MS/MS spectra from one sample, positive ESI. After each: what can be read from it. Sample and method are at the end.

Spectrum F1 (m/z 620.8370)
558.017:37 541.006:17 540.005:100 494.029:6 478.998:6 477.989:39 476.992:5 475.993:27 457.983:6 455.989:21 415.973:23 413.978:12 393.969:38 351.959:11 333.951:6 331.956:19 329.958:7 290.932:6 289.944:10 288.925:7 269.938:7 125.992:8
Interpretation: Likely inorganic or metal-containing ion. (p = 0.80). RT = 1.2 min

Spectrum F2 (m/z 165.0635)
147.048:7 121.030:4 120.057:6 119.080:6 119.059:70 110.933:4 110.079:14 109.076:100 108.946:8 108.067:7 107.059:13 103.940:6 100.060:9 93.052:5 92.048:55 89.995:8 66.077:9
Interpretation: Likely formula C8H8N2O2 ([M+H]+, ion C8H9N2O2+). A better scan would help confirm this. (p = 0.90). RT = 1.3 min.
Chance of each structure for C8H8N2O2 [M+H]+: N-(2-formamidophenyl)formamide, O=CNc1ccccc1NC=O, p=27%; Nc1ccccc1NC(=O)C=O (in silico), p=6%; 3-hydroxy-3,4-dihydro-1H-quinoxalin-2-one, O=C1Nc2ccccc2NC1O, p=3%; none of these, p=64%

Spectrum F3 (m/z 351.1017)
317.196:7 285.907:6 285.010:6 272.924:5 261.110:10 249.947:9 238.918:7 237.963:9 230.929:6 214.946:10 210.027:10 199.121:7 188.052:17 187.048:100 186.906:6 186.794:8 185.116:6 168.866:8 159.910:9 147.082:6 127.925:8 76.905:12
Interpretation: Candidate ion formulas, none certain: C16H19N2O5S+, score 0.09. RT = 1.3 min

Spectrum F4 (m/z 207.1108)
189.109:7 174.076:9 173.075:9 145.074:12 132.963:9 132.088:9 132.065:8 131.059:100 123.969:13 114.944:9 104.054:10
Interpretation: Likely formula C11H14N2O2 ([M+H]+, ion C11H15N2O2+). A better scan would help confirm this. (p = 0.73). RT = 1.4 min

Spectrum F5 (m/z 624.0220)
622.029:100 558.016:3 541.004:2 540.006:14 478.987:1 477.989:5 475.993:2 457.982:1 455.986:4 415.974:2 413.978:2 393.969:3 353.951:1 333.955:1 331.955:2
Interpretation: Likely inorganic or metal-containing ion. A better scan would help confirm this. (p = 0.70). RT = 1.6 min

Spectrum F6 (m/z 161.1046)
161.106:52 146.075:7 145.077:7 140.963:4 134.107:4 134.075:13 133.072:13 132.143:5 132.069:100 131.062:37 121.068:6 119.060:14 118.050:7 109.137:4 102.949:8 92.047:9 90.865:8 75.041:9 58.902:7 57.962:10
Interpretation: Likely formula C10H12N2 ([M+H]+, ion C10H13N2+). A better scan would help confirm this. (p = 0.90). RT = 1.8 min.
Chance of each structure for C10H12N2 [M+H]+: 2-propyl-1H-benzimidazole, CCCc1nc2ccccc2[nH]1, p=35%; none of these, p=65%

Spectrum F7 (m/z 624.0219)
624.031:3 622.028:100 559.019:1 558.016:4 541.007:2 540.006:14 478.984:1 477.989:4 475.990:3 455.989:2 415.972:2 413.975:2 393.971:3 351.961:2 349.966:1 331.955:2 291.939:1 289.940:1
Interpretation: Likely inorganic or metal-containing ion. A better scan would help confirm this. (p = 0.76). RT = 2.1 min

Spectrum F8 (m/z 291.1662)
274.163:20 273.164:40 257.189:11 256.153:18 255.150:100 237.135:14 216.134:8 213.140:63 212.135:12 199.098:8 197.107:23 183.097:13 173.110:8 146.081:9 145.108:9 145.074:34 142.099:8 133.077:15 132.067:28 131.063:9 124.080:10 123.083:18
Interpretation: Ion formula probably C16H23N2O3+. A better scan would help confirm this. (p = 0.68). RT = 2.6 min

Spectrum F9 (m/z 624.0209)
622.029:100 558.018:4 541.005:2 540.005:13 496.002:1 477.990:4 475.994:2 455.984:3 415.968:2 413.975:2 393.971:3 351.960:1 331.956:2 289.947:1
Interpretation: Likely inorganic or metal-containing ion. A better scan would help confirm this. (p = 0.76). RT = 2.6 min

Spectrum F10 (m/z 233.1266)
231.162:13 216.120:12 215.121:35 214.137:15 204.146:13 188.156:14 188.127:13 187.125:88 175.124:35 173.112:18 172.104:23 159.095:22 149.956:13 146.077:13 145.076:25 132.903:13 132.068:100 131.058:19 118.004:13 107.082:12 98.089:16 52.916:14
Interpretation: Fragment formulas: 175.124 C11H15N2+, 145.076 C9H9N2+, 107.082 C3H11N2O2+. [M+H]+ of C13H16N2O2; best candidate, uncertain: Pirmagrel, O=C(O)CCCCCc1cccc2cncn12. Some main peaks are unassigned, so the spectrum may be mixed. RT = 2.7 min

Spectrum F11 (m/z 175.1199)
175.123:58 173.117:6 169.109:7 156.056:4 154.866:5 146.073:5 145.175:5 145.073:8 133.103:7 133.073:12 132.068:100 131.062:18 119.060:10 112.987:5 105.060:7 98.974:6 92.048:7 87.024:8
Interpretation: [M+H]+ of C11H14N2; best candidate, uncertain: 2-Butyl-1H-benzimidazole, CCCCc1nc2ccccc2[nH]1. A better scan would help confirm this. (p = 0.69). RT = 2.8 min.
Chance of each structure for C11H14N2 [M+H]+: 2-Butyl-1H-benzimidazole, CCCCc1nc2ccccc2[nH]1, p=69%; none of these, p=31%

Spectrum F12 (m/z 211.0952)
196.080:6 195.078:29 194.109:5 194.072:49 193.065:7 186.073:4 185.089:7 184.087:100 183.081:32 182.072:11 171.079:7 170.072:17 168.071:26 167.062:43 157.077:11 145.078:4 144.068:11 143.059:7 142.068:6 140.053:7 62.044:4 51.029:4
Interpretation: Tentatively 2,3-Phenazinediamine, Nc1cc2nc3ccccc3nc2cc1N or a related isomer (C12H10N4, [M+H]+). Likely class: Diazanaphthalenes. A better scan would help confirm this. (p = 0.52). RT = 3.0 min.
Chance of each structure for C12H10N4 [M+H]+: 2,3-Phenazinediamine, Nc1cc2nc3ccccc3nc2cc1N, p=39%; phenazine-2,8-diamine, Nc1ccc2nc3ccc(N)cc3nc2c1, p=4%; phenazine-2,7-diamine, Nc1ccc2nc3cc(N)ccc3nc2c1, p=4%; phenazine-1,3-diamine, Nc1cc(N)c2nc3ccccc3nc2c1, p=3%; none of these, p=50%

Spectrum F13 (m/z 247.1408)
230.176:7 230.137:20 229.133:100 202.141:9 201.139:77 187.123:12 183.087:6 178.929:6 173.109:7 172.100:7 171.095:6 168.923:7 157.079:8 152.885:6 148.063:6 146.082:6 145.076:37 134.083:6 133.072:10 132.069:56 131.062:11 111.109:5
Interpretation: Assigned ions: 229.133 C14H17N2O+, 201.139 C13H17N2+, 145.076 C9H9N2+. Ion formula probably C14H19N2O2+. (p = 0.75). RT = 3.1 min

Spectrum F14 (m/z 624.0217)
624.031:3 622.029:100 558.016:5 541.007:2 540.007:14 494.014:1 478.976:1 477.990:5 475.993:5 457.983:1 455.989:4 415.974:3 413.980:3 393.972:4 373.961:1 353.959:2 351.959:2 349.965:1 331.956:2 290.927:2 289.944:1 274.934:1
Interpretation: Likely inorganic or metal-containing ion. A better scan would help confirm this. (p = 0.64). RT = 3.1 min

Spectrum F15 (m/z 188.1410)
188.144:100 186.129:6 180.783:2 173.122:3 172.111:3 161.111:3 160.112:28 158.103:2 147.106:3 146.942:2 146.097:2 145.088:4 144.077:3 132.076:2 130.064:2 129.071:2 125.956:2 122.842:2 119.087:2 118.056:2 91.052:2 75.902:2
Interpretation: Fragment formulas: 172.111 C12H14N+, 160.112 C11H14N+. Likely formula C13H17N ([M+H]+, ion C13H18N+). (p = 0.70). RT = 3.3 min.
Chance of each structure for C13H17N [M+H]+: 1,2,3,4,5,6,7,8-octahydroacridine, c1c2c(nc3c1CCCC3)CCCC2, p=10%; 7-methyl-1-azatricyclo[7.3.1.05,13]trideca-5,7,9(13)-triene, Cc1cc2c3c(c1)CCCN3CCC2, p=8%; none of these, p=82%

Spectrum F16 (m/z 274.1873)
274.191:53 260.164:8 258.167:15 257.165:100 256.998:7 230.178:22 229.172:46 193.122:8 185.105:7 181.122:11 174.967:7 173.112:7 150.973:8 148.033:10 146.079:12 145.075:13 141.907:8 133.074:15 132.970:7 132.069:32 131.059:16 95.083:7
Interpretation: Main product ions: 257.165 C16H21N2O+, 229.172 C15H21N2+. Ion formula probably C16H24N3O+. (p = 0.58). RT = 3.3 min.
Chance of each structure for C16H23N3O [M+H]+: NC(=O)CCCCCCCCc1nc2ccccc2[nH]1 (in silico), p=16%; none of these, p=84%

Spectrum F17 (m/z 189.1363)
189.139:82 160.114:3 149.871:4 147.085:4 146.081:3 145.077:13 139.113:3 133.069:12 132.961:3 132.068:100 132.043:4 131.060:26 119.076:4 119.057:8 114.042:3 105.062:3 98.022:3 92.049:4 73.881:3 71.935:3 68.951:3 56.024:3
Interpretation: [M+H]+ of C12H16N2; best candidate, uncertain: 2-pentyl-1H-benzimidazole, CCCCCc1nc2ccccc2[nH]1. A better scan would help confirm this. (p = 0.58). RT = 3.4 min.
Chance of each structure for C12H16N2 [M+H]+: 2-pentyl-1H-benzimidazole, CCCCCc1nc2ccccc2[nH]1, p=58%; 2-(3-methylbutyl)-1H-pyrrolo[2,3-b]pyridine, CC(C)CCc1cc2cccnc2[nH]1, p=5%; none of these, p=37%

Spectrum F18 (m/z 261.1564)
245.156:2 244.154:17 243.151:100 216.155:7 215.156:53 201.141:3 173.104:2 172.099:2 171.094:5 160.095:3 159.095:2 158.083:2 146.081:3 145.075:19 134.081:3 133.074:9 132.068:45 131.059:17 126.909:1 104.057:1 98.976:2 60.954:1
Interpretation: Fragment formulas: 243.151 C15H19N2O+, 215.156 C14H19N2+, 145.075 C9H9N2+, 131.059 C8H7N2+. Likely formula C15H20N2O2 ([M+H]+, ion C15H21N2O2+). (p = 0.78). RT = 3.4 min

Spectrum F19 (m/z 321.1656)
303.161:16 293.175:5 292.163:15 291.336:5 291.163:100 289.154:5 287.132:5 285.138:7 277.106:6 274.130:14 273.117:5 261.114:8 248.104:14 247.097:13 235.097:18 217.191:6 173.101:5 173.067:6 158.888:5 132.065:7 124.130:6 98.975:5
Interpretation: Fragment formulas: 303.161 C19H19N4+, 291.163 C18H19N4+, 247.097 C15H11N4+, 235.097 C14H11N4+. Ion formula probably C19H21N4O+. (p = 0.66). RT = 3.5 min

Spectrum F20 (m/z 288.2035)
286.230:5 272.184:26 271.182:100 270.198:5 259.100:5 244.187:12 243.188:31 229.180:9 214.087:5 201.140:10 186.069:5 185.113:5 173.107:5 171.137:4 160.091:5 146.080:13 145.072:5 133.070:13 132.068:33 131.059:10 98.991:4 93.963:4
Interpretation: Assigned ions: 271.182 C17H23N2O+, 270.198 C17H24N3+, 243.188 C16H23N2+, 201.140 C13H17N2+, 173.107 C11H13N2+, 131.059 C8H7N2+. Likely formula C17H25N3O ([M+H]+, ion C17H26N3O+). (p = 0.70). RT = 3.6 min

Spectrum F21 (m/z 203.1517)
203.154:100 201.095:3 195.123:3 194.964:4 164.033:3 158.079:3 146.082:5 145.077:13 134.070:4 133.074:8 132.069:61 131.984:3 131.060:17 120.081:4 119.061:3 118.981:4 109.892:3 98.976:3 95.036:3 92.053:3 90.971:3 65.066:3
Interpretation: Likely formula C13H18N2 ([M+H]+, ion C13H19N2+). A better scan would help confirm this. (p = 0.90). RT = 3.8 min.
Chance of each structure for C13H18N2 [M+H]+: 2-hexyl-1H-benzimidazole, CCCCCCc1nc2ccccc2[nH]1, p=42%; none of these, p=58%

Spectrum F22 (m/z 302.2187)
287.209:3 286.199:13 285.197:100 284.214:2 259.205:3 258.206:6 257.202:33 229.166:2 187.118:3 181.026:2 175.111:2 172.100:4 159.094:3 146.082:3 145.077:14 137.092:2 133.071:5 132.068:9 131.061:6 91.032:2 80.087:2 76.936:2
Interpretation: Likely formula C18H27N3O ([M+H]+, ion C18H28N3O+). A better scan would help confirm this. (p = 0.85). RT = 3.9 min.
Chance of each structure for C18H27N3O [M+H]+: NC(=O)CCCCCCCCCCc1nc2ccccc2[nH]1 (in silico), p=17%; none of these, p=83%

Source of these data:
Acquired on: impact
Material: sea surface water
Method: injection 20 uL
Extract: C18 solid-phase filter
Dataset: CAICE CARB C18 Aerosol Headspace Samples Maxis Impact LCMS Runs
Tags: CAICE
